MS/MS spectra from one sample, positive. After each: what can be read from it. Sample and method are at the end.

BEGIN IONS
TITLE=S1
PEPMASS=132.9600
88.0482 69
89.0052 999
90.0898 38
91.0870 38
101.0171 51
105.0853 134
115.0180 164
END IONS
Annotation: Reads as inorganic or metal-containing ion. A better scan would help confirm this. tR 6.9 min.

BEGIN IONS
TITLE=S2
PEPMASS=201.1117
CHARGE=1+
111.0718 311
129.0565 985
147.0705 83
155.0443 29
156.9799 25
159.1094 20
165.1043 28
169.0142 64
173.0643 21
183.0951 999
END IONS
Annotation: Ion formula probably C10H17O4+. A better scan would help confirm this. Much of the strong signal is not assigned to this ion. tR 7.0 min.

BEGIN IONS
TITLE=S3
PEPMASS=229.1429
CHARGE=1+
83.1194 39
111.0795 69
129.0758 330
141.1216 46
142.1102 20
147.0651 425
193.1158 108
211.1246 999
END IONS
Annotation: The ion is C12H21O4+. A better scan would help confirm this. Much of the strong signal is not assigned to this ion. tR 7.0 min.

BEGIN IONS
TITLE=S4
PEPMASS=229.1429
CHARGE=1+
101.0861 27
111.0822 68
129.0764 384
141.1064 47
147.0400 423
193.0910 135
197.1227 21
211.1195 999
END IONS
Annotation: The ion is C12H21O4+. A better scan would help confirm this. Much of the strong signal is not assigned to this ion. tR 6.9 min.

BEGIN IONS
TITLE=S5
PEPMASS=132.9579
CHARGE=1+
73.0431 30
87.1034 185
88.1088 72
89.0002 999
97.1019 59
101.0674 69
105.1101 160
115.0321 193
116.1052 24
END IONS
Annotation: Reads as inorganic or metal-containing ion. A better scan would help confirm this. tR 7.0 min.

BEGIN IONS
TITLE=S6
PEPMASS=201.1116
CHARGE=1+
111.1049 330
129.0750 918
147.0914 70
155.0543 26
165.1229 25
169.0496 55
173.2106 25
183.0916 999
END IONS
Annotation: Ion formula probably C10H17O4+. A better scan would help confirm this. Much of the strong signal is not assigned to this ion. tR 6.9 min.

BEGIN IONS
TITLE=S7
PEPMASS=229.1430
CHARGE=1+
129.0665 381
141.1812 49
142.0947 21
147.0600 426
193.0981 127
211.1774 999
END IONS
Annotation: The ion is C12H21O4+. A better scan would help confirm this. Much of the strong signal is not assigned to this ion. tR 7.0 min.

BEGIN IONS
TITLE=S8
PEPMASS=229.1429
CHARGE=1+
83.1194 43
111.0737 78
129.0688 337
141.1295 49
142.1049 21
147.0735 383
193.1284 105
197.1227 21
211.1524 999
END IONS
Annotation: Ion formula probably C12H21O4+. A better scan would help confirm this. Much of the strong signal is not assigned to this ion. tR 6.9 min.

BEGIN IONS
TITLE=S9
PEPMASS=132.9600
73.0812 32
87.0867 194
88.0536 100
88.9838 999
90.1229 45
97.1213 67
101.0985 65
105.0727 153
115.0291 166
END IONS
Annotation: Reads as inorganic or metal-containing ion. A better scan would help confirm this. tR 6.9 min.

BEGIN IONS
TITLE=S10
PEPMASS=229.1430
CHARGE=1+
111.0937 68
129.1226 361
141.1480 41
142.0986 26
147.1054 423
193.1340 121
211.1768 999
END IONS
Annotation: Ion formula probably C12H21O4+. A better scan would help confirm this. Much of the strong signal is not assigned to this ion. tR 7.0 min.

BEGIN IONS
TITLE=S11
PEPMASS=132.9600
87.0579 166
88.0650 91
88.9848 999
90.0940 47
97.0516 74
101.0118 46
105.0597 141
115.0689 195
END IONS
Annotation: Reads as inorganic or metal-containing ion. A better scan would help confirm this. tR 6.9 min.

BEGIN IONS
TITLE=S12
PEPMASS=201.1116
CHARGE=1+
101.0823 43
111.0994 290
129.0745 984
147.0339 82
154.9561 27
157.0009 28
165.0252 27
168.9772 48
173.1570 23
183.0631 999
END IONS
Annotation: Ion formula probably C10H17O4+. A better scan would help confirm this. Much of the strong signal is not assigned to this ion. tR 6.9 min.

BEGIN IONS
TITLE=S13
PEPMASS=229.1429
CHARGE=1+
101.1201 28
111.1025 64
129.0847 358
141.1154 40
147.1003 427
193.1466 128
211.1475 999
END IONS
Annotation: Ion formula probably C12H21O4+. A better scan would help confirm this. Much of the strong signal is not assigned to this ion. tR 6.9 min.

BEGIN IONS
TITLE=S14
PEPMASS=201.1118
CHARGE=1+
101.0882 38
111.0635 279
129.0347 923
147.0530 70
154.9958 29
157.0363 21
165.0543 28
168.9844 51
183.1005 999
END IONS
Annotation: Ion formula probably C10H17O4+. A better scan would help confirm this. Much of the strong signal is not assigned to this ion. tR 7.0 min.

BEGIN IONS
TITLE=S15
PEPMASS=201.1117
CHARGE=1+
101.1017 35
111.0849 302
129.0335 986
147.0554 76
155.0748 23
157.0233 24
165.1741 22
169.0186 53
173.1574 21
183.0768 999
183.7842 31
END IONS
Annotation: Ion formula probably C10H17O4+. A better scan would help confirm this. Much of the strong signal is not assigned to this ion. tR 6.9 min.

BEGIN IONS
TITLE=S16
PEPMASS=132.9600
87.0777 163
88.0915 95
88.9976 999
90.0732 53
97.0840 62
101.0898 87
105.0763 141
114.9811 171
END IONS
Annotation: Reads as inorganic or metal-containing ion. A better scan would help confirm this. tR 7.0 min.

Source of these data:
Organism or sample type: Homo sapiens
Instrument: LTQ Orbitrap Velos (Thermo Scientific)
Preparation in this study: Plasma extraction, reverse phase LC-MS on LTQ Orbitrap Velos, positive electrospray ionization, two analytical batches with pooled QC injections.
Run details: material: maternal plasma
Data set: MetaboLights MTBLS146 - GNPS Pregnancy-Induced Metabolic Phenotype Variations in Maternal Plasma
